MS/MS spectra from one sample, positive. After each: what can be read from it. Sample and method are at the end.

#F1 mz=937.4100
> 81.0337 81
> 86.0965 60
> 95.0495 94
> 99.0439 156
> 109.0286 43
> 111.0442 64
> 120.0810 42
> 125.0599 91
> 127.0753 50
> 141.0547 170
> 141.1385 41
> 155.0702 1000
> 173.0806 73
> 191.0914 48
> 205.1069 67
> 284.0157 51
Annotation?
By mass alone: 111.0442 C6H7O2+, 95.0495 C6H7O+, 86.0965 C5H12N+, 81.0337 C5H5O+. Retention time: 4.5 min.

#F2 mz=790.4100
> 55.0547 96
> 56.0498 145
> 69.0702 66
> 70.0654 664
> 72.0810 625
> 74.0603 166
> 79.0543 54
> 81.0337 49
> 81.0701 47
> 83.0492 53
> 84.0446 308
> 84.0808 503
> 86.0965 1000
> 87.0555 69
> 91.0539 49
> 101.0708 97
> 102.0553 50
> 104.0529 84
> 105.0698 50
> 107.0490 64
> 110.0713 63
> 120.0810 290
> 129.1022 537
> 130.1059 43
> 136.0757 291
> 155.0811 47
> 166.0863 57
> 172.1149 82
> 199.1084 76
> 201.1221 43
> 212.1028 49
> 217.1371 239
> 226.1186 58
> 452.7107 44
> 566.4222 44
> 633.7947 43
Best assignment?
By mass alone: 120.0810 C8H10N+, 102.0553 C4H8NO2+, 101.0708 C4H9N2O+, 87.0555 C3H7N2O+, 86.0965 C5H12N+, 84.0808 C5H10N+, 84.0446 C4H6NO+, 79.0543 C6H7+, 74.0603 C3H8NO+, 72.0810 C4H10N+, 70.0654 C4H8N+, 69.0702 C5H9+, 56.0498 C3H6N+, 55.0547 C4H7+. Often a marker: 120.0810 (phenylalanine immonium), 86.0965 (leucine or isoleucine immonium), 84.0808 (lysine or pipecolate immonium); isomers are possible. Retention time: 3.9 min.

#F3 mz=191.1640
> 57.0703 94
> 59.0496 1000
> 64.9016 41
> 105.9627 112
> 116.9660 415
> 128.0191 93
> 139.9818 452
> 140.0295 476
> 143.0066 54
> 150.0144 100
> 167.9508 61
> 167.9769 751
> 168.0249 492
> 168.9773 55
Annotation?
C10H23O3+; most likely C10H22O3 as [M+H]+. No structure assigned. Some main peaks are unassigned, so the spectrum may be mixed. Retention time: 4.0 min.

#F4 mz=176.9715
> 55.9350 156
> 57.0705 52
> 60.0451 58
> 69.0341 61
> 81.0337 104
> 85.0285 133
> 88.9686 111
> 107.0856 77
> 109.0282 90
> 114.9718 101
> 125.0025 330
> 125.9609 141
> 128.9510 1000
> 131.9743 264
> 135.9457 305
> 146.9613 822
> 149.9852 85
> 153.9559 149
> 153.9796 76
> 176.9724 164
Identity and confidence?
Likely inorganic or metal-containing ion. (p = 0.80). Retention time: 4.6 min.

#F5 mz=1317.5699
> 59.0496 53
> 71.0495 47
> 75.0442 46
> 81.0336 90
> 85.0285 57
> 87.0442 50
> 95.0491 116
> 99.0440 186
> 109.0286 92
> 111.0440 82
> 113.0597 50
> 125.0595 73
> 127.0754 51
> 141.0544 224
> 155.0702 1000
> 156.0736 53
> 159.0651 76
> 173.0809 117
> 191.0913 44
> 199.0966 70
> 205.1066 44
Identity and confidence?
By mass alone: 109.0286 C6H5O2+, 85.0285 C4H5O2+, 59.0496 C3H7O+. Retention time: 5.2 min.

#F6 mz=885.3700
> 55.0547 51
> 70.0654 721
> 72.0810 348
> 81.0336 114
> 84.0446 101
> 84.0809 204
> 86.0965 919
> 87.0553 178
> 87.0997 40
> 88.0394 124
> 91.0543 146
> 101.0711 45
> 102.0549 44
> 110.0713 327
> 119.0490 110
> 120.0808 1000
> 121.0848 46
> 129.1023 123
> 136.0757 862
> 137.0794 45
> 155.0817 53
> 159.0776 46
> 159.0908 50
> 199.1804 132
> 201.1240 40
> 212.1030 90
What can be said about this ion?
By mass alone: 155.0817 C7H11N2O2+, 120.0808 C8H10N+, 91.0543 C7H7+, 88.0394 C3H6NO2+, 87.0553 C3H7N2O+, 86.0965 C5H12N+, 84.0809 C5H10N+, 84.0446 C4H6NO+, 72.0810 C4H10N+, 70.0654 C4H8N+, 55.0547 C4H7+. Often a marker: 120.0808 (phenylalanine immonium), 86.0965 (leucine or isoleucine immonium), 84.0809 (lysine or pipecolate immonium); isomers are possible. Retention time: 4.6 min.

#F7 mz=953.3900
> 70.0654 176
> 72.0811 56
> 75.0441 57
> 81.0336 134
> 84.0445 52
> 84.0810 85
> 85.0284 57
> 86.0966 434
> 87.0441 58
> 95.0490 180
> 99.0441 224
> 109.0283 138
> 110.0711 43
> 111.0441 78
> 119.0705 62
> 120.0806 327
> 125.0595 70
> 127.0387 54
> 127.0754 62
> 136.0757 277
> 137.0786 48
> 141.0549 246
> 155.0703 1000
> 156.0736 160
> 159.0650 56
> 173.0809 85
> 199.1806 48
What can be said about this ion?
By mass alone: 141.0549 C7H9O3+, 120.0806 C8H10N+, 119.0705 C5H11O3+, 87.0441 C4H7O2+, 86.0966 C5H12N+, 85.0284 C4H5O2+, 84.0810 C5H10N+, 84.0445 C4H6NO+, 75.0441 C3H7O2+, 72.0811 C4H10N+, 70.0654 C4H8N+. Often a marker: 120.0806 (phenylalanine immonium), 86.0966 (leucine or isoleucine immonium), 70.0654 (proline immonium); isomers are possible. Retention time: 4.8 min.

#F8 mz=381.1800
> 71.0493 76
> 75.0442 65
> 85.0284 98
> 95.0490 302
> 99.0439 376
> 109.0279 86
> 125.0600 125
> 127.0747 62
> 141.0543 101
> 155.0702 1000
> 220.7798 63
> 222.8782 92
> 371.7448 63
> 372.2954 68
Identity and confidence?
By mass alone: 125.0600 C7H9O2+, 85.0284 C4H5O2+, 75.0442 C3H7O2+, 71.0493 C4H7O+. Retention time: 4.2 min.

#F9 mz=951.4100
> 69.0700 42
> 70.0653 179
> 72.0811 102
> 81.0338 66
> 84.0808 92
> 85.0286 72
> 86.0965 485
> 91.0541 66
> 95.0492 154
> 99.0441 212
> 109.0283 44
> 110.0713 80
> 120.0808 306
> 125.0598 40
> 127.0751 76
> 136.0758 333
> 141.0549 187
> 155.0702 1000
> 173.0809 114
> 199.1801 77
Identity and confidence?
By mass alone: 141.0549 C7H9O3+, 120.0808 C8H10N+, 91.0541 C7H7+, 86.0965 C5H12N+, 85.0286 C4H5O2+, 84.0808 C5H10N+, 81.0338 C5H5O+, 72.0811 C4H10N+, 70.0653 C4H8N+. Often a marker: 120.0808 (phenylalanine immonium), 86.0965 (leucine or isoleucine immonium), 70.0653 (proline immonium); isomers are possible. Retention time: 4.8 min.

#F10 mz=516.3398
> 70.0655 352 C4H8N+
> 74.0605 66 C3H8NO+
> 86.0965 1000 C5H12N+
> 89.0599 120
> 130.0497 53 C5H8NO3+
> 136.1388 52
> 143.1178 102 C7H15N2O+
> 171.1133 141 C8H15N2O2+
> 215.1394 138 C10H19N2O3+
> 216.0441 54
> 284.1969 64 C14H26N3O3+
> 305.9035 63
> 331.7095 63
> 349.2933 62
What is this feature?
C24H46N5O7+; most likely C24H45N5O7 as [M+H]+. No structure assigned. A better scan would help confirm this. (p = 0.82). Retention time: 3.5 min.

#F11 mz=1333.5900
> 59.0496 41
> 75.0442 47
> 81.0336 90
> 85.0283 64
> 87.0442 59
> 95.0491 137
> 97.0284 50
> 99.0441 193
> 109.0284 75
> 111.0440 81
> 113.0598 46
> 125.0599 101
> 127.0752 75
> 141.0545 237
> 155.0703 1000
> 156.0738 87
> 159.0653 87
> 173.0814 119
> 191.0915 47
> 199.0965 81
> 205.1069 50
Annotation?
By mass alone: 125.0599 C7H9O2+, 87.0442 C4H7O2+, 85.0283 C4H5O2+, 81.0336 C5H5O+. Retention time: 5.2 min.

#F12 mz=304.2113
> 84.0811 40 C5H10N+
> 215.1280 1000 C11H19O4+ loss of C4H11NO
> 304.2093 235 C15H30NO5+ precursor
What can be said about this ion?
C15H30NO5+; most likely C15H30NO5 as [M]+. No structure assigned. (p = 0.77). Retention time: 3.2 min.
Possible structures for C15H30NO5 [M]+ (probability): C[N+](C)(CCO)CCOC(=O)CCCCCCCC(=O)O (in silico), p=18% | none of these, p=82%

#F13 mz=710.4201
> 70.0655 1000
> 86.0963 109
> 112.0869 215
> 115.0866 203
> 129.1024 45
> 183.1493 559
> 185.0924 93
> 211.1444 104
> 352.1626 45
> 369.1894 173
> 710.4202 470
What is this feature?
By mass alone: 115.0866 C5H11N2O+, 86.0963 C5H12N+, 70.0655 C4H8N+. Often a marker: 70.0655 (proline immonium); isomers are possible. Retention time: 3.0 min.

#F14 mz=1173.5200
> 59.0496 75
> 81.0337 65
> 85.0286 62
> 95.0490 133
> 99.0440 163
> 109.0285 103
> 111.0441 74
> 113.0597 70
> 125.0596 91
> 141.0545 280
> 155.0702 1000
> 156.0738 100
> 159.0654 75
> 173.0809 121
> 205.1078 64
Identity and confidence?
By mass alone: 85.0286 C4H5O2+, 81.0337 C5H5O+, 59.0496 C3H7O+. Retention time: 5.3 min.

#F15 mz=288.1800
> 77.9213 56
> 82.9549 48
> 89.0598 597 C4H9O2+ from *CCOCCO
> 90.9767 227
> 91.9244 63
> 93.0700 249 C7H9+ loss of C7H17NO5
> 121.0648 1000 C8H9O+ from *CCOc1ccccc1
> 133.0856 269 C6H13O3+ from *CCOCCOCCO
> 139.0758 59 C8H11O2+ from *OCCOc1ccccc1
> 165.0908 520
> 200.0529 57
> 209.1173 74 C12H17O3+ from *CCOCCOCCOc1ccccc1
> 220.9345 79
> 237.9090 89
> 252.1792 52
> 271.1538 285 C14H23O5+ loss of NH3
Annotation?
[M+NH4]+ of C14H22O5, probably 2-[2-[2-(2-phenoxyethoxy)ethoxy]ethoxy]ethanol, OCCOCCOCCOCCOc1ccccc1. (p = 0.74). Retention time: 3.6 min.
Possible structures for C14H22O5 [M+NH4]+ (probability): 2-[2-[2-(2-phenoxyethoxy)ethoxy]ethoxy]ethanol, OCCOCCOCCOCCOc1ccccc1, p=74% | none of these, p=26%

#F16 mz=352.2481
> 95.0856 151 C7H11+
> 130.1227 1000 C7H16NO+
What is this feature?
Ion formula probably C20H34NO4+. (p = 0.79). Retention time: 4.2 min.

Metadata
Sample origin: Homo sapiens
Mass spectrometer: Q Exactive
Sample: extract: 80% methanol; material: saliva; time: 12:00 h
Dataset: SEED - Saliva Dataset
